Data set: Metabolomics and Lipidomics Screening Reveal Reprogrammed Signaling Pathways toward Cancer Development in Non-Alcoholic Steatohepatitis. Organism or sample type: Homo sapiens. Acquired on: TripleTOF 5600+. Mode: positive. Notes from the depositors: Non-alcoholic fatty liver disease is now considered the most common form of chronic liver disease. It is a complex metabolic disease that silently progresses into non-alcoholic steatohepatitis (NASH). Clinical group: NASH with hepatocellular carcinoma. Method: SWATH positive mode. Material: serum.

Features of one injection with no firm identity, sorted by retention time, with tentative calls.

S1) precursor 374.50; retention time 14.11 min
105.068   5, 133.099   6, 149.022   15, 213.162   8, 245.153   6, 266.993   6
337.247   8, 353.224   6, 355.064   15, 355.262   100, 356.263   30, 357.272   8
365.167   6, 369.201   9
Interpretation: Reads as siloxane background ion. This scan alone may not settle the call. Estimated probability 0.93.

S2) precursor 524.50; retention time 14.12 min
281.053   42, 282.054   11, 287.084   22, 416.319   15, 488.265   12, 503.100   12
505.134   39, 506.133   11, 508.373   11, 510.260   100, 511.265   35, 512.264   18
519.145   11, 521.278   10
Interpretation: Reads as siloxane background ion. This scan alone may not settle the call. Estimated probability 0.93.

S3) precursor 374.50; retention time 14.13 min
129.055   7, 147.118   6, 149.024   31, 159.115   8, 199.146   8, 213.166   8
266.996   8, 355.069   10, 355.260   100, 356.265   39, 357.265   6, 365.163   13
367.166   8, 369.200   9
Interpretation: Reads as siloxane background ion. This scan alone may not settle the call. Estimated probability 0.93.

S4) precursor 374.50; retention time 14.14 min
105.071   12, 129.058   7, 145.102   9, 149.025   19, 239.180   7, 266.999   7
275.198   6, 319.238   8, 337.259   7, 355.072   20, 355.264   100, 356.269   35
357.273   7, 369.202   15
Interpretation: Reads as siloxane background ion. This scan alone may not settle the call. Estimated probability 0.93.

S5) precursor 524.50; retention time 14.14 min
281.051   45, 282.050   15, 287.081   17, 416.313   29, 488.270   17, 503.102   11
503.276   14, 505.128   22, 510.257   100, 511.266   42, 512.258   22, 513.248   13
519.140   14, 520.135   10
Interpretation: Reads as siloxane background ion. This scan alone may not settle the call. Estimated probability 0.93.

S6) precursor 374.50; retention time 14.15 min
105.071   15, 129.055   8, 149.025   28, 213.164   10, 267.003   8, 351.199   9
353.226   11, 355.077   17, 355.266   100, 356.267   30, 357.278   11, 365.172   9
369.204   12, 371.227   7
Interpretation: Reads as siloxane background ion. This scan alone may not settle the call. Estimated probability 0.93.

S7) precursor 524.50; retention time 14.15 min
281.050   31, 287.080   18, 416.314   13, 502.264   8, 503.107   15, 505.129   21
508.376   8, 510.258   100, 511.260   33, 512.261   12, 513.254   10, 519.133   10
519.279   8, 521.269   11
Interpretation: Reads as siloxane background ion. This scan alone may not settle the call. Estimated probability 0.93.

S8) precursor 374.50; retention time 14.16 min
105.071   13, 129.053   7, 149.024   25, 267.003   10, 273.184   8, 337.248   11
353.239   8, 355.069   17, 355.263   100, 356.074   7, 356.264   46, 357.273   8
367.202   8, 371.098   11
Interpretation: Reads as siloxane background ion. This scan alone may not settle the call. Estimated probability 0.93.

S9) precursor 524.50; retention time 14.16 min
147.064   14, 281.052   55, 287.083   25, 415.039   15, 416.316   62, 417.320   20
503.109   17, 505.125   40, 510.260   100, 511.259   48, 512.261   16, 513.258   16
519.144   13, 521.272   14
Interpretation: Reads as siloxane background ion. This scan alone may not settle the call. Estimated probability 0.93.

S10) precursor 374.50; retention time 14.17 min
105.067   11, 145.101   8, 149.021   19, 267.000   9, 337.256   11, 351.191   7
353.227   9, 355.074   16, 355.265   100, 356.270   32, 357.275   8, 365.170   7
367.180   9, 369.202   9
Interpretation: Reads as siloxane background ion. This scan alone may not settle the call. Estimated probability 0.93.

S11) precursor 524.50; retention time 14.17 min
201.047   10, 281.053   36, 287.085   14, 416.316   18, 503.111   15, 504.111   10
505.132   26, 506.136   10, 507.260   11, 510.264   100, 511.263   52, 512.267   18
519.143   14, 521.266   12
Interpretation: Reads as siloxane background ion. This scan alone may not settle the call. Estimated probability 0.93.

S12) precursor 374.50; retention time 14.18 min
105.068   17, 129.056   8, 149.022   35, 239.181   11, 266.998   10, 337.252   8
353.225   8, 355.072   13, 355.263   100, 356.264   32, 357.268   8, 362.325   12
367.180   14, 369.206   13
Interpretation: Reads as siloxane background ion. This scan alone may not settle the call. Estimated probability 0.93.

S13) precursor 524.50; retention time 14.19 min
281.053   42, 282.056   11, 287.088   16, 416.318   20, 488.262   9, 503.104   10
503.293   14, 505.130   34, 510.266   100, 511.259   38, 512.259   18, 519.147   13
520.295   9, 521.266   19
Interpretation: Reads as siloxane background ion. This scan alone may not settle the call. Estimated probability 0.93.

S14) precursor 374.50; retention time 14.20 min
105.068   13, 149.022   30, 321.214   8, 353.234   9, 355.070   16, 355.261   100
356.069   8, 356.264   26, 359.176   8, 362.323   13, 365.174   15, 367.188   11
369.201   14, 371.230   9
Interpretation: Reads as siloxane background ion. This scan alone may not settle the call. Estimated probability 0.93.

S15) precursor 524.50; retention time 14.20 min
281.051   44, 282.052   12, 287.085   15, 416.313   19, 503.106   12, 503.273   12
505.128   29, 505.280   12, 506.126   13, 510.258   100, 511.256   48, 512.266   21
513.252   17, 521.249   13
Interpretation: Reads as siloxane background ion. This scan alone may not settle the call. Estimated probability 0.93.

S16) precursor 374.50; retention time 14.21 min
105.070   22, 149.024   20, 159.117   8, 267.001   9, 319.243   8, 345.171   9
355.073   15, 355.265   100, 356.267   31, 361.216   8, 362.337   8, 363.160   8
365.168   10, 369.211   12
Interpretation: Reads as siloxane background ion. This scan alone may not settle the call. Estimated probability 0.93.

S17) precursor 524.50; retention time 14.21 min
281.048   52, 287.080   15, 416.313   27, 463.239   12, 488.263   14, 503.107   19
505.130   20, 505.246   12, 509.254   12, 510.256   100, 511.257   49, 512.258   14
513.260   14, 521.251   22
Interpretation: Reads as siloxane background ion. This scan alone may not settle the call. Estimated probability 0.93.

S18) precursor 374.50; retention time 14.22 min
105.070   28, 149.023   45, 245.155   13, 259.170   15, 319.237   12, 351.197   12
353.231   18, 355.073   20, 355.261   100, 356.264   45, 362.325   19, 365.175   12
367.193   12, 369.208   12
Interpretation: Reads as siloxane background ion. This scan alone may not settle the call. Estimated probability 0.93.

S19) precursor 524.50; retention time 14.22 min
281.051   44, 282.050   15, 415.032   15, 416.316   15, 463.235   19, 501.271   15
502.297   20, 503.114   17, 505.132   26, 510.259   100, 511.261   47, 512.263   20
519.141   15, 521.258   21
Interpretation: Reads as siloxane background ion. This scan alone may not settle the call. Estimated probability 0.93.

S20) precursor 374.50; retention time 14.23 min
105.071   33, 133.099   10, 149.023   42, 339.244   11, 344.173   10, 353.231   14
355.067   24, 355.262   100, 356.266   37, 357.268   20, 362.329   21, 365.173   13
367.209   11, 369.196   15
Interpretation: Reads as siloxane background ion. This scan alone may not settle the call. Estimated probability 0.93.

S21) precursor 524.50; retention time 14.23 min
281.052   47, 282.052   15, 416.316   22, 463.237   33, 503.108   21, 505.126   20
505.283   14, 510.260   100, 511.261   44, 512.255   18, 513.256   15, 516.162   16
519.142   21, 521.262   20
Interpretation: Reads as siloxane background ion. This scan alone may not settle the call. Estimated probability 0.93.

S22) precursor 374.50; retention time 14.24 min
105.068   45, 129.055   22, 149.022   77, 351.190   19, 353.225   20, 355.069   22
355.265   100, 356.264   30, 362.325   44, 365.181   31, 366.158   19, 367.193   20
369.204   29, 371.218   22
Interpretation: Reads as siloxane background ion. This scan alone may not settle the call. Estimated probability 0.93.

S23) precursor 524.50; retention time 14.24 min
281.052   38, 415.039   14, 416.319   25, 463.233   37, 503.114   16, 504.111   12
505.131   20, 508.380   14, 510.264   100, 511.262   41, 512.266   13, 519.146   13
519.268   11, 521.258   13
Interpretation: Reads as siloxane background ion. This scan alone may not settle the call. Estimated probability 0.93.

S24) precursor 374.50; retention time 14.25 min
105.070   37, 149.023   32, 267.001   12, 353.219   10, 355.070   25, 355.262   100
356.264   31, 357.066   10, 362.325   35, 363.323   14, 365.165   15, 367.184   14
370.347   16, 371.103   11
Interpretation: Reads as siloxane background ion. This scan alone may not settle the call. Estimated probability 0.93.

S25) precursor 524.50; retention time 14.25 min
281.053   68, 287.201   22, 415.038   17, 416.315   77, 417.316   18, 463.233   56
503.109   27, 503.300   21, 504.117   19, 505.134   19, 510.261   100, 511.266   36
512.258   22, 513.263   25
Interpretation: Reads as siloxane background ion. This scan alone may not settle the call. Estimated probability 0.93.

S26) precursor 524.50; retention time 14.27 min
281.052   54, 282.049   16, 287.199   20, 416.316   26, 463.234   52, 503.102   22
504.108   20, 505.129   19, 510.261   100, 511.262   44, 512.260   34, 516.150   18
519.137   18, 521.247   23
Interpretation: Reads as siloxane background ion. This scan alone may not settle the call. Estimated probability 0.93.

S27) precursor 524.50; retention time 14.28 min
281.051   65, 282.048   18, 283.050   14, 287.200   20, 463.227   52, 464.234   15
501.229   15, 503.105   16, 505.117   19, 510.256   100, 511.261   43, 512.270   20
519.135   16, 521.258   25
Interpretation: Reads as siloxane background ion. This scan alone may not settle the call. Estimated probability 0.93.

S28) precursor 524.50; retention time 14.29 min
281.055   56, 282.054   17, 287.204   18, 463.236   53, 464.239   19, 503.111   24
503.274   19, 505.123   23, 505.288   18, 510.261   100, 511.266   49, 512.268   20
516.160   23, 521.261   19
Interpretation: Reads as siloxane background ion. This scan alone may not settle the call. Estimated probability 0.93.

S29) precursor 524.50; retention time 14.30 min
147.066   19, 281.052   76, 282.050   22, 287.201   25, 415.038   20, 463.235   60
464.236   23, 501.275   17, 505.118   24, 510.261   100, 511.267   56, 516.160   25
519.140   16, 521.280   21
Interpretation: Reads as siloxane background ion. This scan alone may not settle the call. Estimated probability 0.93.
